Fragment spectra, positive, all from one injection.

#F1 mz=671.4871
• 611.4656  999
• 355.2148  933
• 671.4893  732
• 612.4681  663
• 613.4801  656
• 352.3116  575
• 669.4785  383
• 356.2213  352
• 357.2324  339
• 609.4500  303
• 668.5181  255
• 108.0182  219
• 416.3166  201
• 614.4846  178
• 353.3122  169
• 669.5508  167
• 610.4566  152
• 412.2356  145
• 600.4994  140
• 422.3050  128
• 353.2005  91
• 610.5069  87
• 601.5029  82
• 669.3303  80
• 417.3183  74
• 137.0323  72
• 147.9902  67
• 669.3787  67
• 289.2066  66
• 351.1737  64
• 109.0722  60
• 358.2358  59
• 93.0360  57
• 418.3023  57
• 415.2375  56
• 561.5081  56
Best ion formula, uncertain: C39H68NaO7+. This scan alone may not settle the call. Observed at 10.1 min.

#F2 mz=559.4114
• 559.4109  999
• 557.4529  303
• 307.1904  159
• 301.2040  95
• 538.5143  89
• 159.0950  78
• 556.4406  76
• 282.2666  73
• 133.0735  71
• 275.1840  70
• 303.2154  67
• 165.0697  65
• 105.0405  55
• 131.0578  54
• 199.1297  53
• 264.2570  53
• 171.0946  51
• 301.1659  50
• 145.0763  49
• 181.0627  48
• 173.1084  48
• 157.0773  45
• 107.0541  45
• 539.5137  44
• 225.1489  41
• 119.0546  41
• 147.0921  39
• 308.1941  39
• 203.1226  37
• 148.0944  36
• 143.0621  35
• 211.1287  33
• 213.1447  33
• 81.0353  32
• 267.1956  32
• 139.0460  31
Low-mass fragments fit 147.0921 C9H11N2+, 145.0763 C9H9N2+. Observed at 10.1 min.

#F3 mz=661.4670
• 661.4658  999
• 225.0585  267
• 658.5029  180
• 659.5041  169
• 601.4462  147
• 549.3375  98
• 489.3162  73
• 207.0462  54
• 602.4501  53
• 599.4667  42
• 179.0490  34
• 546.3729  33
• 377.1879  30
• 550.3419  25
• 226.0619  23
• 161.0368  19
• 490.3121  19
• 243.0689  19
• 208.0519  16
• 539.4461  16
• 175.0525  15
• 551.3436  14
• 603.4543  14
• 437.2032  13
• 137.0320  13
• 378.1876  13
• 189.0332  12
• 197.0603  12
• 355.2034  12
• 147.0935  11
Best ion formula, uncertain: C37H66NaO8+. Observed at 10.2 min.

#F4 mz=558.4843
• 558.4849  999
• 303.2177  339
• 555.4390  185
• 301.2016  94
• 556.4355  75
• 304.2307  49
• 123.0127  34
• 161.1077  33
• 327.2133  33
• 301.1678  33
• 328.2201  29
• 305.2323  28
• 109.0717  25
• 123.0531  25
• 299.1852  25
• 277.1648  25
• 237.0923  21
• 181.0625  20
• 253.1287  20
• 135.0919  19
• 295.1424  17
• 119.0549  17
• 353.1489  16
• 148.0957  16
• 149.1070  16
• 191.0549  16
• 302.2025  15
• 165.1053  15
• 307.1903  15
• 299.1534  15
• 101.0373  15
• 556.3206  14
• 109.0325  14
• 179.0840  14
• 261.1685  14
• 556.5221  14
Low-mass fragments fit 161.1077 C10H13N2+, 135.0919 C8H11N2+. Observed at 10.3 min.

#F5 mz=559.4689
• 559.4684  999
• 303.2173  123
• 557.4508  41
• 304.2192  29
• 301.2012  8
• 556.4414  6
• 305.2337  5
Candidate ion formulas, none certain: C31H63N2O6+ (score 0.43, explains 84%). Observed at 10.3 min.

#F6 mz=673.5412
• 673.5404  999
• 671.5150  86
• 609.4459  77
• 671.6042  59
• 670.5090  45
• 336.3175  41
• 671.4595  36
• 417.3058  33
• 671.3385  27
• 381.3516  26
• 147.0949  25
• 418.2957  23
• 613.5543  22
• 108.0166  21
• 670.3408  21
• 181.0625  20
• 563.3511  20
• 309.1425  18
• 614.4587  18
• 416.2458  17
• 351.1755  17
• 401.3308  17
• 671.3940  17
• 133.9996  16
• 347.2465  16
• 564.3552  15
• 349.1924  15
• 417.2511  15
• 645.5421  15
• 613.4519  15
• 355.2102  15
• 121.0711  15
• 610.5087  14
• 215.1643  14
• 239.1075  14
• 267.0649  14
Best ion formula, uncertain: C42H73O6+. Observed at 10.5 min.

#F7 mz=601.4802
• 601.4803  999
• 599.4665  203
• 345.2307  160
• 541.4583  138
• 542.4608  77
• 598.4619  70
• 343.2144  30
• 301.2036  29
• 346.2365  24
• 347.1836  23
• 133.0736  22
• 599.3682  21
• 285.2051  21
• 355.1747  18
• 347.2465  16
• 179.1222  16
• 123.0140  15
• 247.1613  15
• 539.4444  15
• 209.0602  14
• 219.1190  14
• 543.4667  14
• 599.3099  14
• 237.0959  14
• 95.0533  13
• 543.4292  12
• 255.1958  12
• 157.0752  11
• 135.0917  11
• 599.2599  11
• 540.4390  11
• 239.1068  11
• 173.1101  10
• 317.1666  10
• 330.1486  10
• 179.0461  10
Losses from the precursor: C2H4O2 to 541.4583. Low-mass fragments fit 135.0917 C8H11N2+. Observed at 10.6 min.

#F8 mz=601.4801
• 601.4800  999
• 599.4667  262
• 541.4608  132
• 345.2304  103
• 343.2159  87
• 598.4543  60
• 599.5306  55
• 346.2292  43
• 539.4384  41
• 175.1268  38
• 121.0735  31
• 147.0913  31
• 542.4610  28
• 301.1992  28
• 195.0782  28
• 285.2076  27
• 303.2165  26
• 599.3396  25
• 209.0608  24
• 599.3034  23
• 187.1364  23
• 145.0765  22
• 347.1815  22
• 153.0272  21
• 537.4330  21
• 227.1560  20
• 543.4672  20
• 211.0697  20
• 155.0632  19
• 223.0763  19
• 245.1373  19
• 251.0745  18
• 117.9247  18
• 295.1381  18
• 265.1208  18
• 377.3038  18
Low-mass fragments fit 147.0913 C9H11N2+, 145.0765 C9H9N2+. Observed at 10.6 min.

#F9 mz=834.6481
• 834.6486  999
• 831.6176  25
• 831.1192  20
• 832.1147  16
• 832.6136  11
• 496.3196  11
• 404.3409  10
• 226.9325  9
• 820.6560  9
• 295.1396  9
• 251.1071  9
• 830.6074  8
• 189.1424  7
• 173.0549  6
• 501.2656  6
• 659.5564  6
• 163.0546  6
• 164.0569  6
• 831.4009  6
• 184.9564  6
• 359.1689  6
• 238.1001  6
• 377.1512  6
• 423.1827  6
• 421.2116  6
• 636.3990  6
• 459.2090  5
Low-mass fragments fit 164.0569 C6H6N5O+, 163.0546 C13H7+. Observed at 11.3 min.

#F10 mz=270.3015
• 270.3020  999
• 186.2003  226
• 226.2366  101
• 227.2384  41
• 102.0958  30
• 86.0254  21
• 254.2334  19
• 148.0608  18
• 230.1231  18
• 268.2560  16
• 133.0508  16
No annotation. Observed at 11.3 min.

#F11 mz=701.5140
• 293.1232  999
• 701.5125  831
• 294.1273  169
Candidate ion formulas, none certain: C38H73N2O7S+ (score 0.13, explains 82%). Observed at 12.1 min.

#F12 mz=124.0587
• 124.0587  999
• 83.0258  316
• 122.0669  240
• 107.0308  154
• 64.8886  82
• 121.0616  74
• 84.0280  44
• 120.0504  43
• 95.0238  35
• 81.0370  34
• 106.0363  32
Losses from the precursor: NH3 to 107.0308. Observed at 12.2 min.

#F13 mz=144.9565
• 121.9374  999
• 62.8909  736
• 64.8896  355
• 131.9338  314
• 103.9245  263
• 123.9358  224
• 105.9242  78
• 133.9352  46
Likely inorganic or metal-containing ion. Observed at 12.2 min.

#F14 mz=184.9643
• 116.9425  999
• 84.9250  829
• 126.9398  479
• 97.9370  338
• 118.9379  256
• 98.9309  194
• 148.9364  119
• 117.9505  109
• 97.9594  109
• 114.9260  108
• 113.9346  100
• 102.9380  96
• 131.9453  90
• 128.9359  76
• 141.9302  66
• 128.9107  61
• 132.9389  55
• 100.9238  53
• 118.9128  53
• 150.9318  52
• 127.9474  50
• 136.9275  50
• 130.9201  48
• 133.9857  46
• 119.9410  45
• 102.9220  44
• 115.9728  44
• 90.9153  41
Likely inorganic or metal-containing ion. Observed at 12.3 min.

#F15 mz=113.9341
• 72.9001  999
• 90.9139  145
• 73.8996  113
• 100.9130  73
Likely inorganic or metal-containing ion. Observed at 12.5 min.

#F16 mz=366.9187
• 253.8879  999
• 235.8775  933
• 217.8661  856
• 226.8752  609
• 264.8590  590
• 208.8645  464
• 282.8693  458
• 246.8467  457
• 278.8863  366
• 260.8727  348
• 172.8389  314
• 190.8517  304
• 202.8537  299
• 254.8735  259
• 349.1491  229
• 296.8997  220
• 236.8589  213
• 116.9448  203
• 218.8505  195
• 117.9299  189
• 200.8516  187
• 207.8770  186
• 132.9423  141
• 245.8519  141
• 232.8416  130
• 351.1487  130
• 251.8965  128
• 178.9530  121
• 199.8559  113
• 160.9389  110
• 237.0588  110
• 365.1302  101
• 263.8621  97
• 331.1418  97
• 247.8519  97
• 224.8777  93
Likely inorganic or metal-containing ion. Observed at 12.5 min.

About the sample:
Species: Sarcophyton glaucum
Acquired on: maXis
Preparation in this study: Dried coral extracted with dichloromethane-methanol (1:1); reverse-phase C18 LC, ESI positive mode on a Bruker maXis QTOF.
Study design: Extracts of soft corals collected around an island in Indonesia were profiled by LC-MS/MS for molecular networking of diterpenoids such as cembranes. Samples are individual coral colonies plus reference samples, with no experimental intervention.
Sample metadata: extract: dichloromethane-methanol (1:1); setting: marine, 5-30 m depth; material: soft coral, dried; method: C18 reverse phase, ESI positive, maXis
Data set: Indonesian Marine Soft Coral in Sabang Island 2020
